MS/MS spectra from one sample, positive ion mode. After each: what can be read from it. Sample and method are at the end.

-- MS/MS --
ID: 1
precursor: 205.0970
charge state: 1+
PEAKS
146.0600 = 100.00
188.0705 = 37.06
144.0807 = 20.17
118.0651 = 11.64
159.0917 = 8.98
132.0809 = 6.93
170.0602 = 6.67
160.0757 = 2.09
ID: Likely Tryptophan, NC(Cc1c[nH]c2ccccc12)C(=O)O or a close isomer (C11H12N2O2, [M+H]+). Class: Indoles and derivatives. Retention time: 8.2 min. CE 40.
Structure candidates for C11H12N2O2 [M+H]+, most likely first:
Tryptophan, NC(Cc1c[nH]c2ccccc12)C(=O)O, p=0.41
not listed, p=0.59
Peak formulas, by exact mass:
188.0705 C11H10NO2+ (loss of NH3)
170.0602 C11H8NO+ (loss of H2O + NH3)
159.0917 C10H11N2+ (loss of CH2O2)
146.0600 C9H8NO+ (loss of C2H5NO)
144.0807 C10H10N+ (loss of CH3NO2)
132.0809 C9H10N+ (loss of C2H3NO2)
118.0651 C8H8N+ (loss of C3H5NO2)

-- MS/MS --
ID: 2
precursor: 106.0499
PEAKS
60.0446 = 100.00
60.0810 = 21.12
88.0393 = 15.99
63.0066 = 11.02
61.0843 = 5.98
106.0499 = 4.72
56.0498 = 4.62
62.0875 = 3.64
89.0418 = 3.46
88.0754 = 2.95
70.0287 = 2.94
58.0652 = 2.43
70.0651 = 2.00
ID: [M+H]+ of C3H7NO3; best candidate, uncertain: SERINE, NC(CO)C(=O)O. Retention time: 8.3 min. CE 40.
Structure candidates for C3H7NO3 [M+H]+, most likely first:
SERINE, NC(CO)C(=O)O, p=0.54
not listed, p=0.46
Peak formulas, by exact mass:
106.0499 C3H8NO3+ (precursor)
88.0393 C3H6NO2+ (loss of H2O)
60.0446 C2H6NO+ (loss of CH2O2)

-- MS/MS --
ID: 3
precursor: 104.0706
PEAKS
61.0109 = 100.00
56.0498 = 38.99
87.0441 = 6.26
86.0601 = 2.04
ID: Ion C4H10NO2+, likely [M+H]+ of C4H9NO2; structure open. Some main peaks are unassigned, so the spectrum may be mixed. The spectrum may be mixed. Retention time: 8.1 min. CE 40.

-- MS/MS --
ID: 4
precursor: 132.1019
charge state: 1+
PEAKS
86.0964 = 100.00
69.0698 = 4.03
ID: Ion C6H14NO2+, likely [M+H]+ of C6H13NO2; structure open. Class: Carboxylic acids and derivatives. Retention time: 8.3 min. CE 40.
Structure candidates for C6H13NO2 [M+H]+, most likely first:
Norleucine, CCCCC(N)C(=O)O, p=0.30
Leucine, CC(C)CC(N)C(=O)O, p=0.11
not listed, p=0.59
Peak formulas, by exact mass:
86.0964 C5H12N+ (loss of CH2O2)
69.0698 C5H9+ (loss of CH5NO2)

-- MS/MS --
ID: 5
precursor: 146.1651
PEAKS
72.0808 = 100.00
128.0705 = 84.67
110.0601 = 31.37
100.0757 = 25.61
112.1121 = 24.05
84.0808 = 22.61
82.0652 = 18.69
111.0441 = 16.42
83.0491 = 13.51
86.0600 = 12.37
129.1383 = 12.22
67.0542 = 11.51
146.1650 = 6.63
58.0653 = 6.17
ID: Likely spermidine, NCCCCNCCCN or a close isomer (C7H19N3, [M+H]+). Some main peaks are unassigned, so the spectrum may be mixed. The spectrum may be mixed. Retention time: 8.2 min. CE 40.

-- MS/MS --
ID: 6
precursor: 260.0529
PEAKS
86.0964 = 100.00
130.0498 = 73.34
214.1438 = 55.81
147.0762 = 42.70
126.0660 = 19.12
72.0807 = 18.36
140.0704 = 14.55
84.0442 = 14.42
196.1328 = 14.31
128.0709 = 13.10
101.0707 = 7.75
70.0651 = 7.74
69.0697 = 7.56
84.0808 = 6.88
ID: Small ions: 140.0704 C7H10NO2+, 130.0498 C5H8NO3+, 126.0660 C5H8N3O+, 101.0707 C4H9N2O+, 84.0442 C4H6NO+, 72.0807 C4H10N+, 70.0651 C4H8N+, 69.0697 C5H9+. Retention time: 8.3 min. CE 40.

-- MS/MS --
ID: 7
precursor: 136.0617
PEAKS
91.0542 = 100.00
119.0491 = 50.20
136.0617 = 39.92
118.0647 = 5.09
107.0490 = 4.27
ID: Ion formula C5H6N5+; adduct and structure open. Some main peaks are unassigned, so the spectrum may be mixed. The spectrum may be mixed. Retention time: 8.2 min. CE 40.

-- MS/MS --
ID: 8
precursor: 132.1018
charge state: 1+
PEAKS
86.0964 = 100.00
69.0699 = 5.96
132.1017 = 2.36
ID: Ion C6H14NO2+, likely [M+H]+ of C6H13NO2; structure open. Class: Carboxylic acids and derivatives. Retention time: 8.1 min. CE 40.
Structure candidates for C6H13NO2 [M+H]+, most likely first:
Leucine, CC(C)CC(N)C(=O)O, p=0.36
Isoleucine, CCC(C)C(N)C(=O)O, p=0.07
not listed, p=0.57
Peak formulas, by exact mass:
132.1017 C6H14NO2+ (precursor)
86.0964 C5H12N+ (loss of CH2O2)
69.0699 C5H9+ (loss of CH5NO2)

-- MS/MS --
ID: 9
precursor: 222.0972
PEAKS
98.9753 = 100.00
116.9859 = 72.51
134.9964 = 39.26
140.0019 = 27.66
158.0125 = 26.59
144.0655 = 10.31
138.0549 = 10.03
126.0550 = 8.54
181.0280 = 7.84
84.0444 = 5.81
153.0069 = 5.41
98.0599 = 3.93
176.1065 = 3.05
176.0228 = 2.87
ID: Tentative composition C8H16NO6+. This spectrum alone may not be enough to confirm it. Some main peaks are unassigned, so the spectrum may be mixed. The spectrum may be mixed. Retention time: 8.2 min. CE 40.

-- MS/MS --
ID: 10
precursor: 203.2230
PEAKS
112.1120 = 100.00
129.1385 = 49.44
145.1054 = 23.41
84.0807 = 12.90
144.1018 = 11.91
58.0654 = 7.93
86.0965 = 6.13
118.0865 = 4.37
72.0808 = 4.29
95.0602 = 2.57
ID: Ion formula C10H27N4+; adduct and structure open. Some main peaks are unassigned, so the spectrum may be mixed. Retention time: 8.2 min. CE 40.

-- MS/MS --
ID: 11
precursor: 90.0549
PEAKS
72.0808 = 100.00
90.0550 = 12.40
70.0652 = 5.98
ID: Ion formula C3H8NO2+; adduct and structure open. Some main peaks are unassigned, so the spectrum may be mixed. Retention time: 8.1 min. CE 40.

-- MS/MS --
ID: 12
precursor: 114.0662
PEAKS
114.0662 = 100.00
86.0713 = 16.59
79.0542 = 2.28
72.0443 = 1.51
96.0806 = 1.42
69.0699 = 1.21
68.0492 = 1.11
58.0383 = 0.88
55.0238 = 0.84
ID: Tentatively Creatinine, CN1CC(=O)NC1=N or a related isomer (C4H7N3O, [M+H]+). Retention time: 8.3 min. CE 40.
Structure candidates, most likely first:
Creatinine, CN1CC(=O)NC1=N as [M+H]+, p=0.26
Creatine, CN(CC(=O)O)C(=N)N as [M+H-H2O]+, p=0.07
not listed, p=0.67
Peak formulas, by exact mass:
114.0662 C4H8N3O+ (precursor)
86.0713 C3H8N3+ (loss of CO)
72.0443 C3H6NO+ (loss of CH2N2)

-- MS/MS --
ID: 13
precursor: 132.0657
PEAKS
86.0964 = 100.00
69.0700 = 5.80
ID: Ion formula C5H10NO3+; adduct and structure open. This scan alone may not settle the call. Some main peaks are unassigned, so the spectrum may be mixed. The spectrum may be mixed. Retention time: 8.1 min. CE 40.

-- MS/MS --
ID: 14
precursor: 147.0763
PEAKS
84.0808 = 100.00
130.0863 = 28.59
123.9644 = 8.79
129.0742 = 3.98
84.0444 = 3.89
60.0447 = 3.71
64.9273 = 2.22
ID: Ion formula C5H11N2O3+; adduct and structure open. The spectrum may be mixed. Retention time: 8.1 min. CE 40.

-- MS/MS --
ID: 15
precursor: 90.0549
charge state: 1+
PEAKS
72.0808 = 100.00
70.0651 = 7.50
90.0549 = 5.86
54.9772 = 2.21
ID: Tentative composition C3H8NO2+. Some main peaks are unassigned, so the spectrum may be mixed. Retention time: 8.4 min. CE 40.

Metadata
Species named by the depositors: Homo sapiens
Mass spectrometer: Thermo Q Exactive Plus Orbitrap
Study design: Metabolomics of myeloid cells isolated from glioblastoma patients, comparing tumor-infiltrating cells with peripheral blood cells. The study examines the creatine pathway in tumor-associated myeloid cells.
Sample metadata: chromatography: HILIC; Water''s Xbridge amide (100 x 3mm, 3.5 um); material: Brain
Study: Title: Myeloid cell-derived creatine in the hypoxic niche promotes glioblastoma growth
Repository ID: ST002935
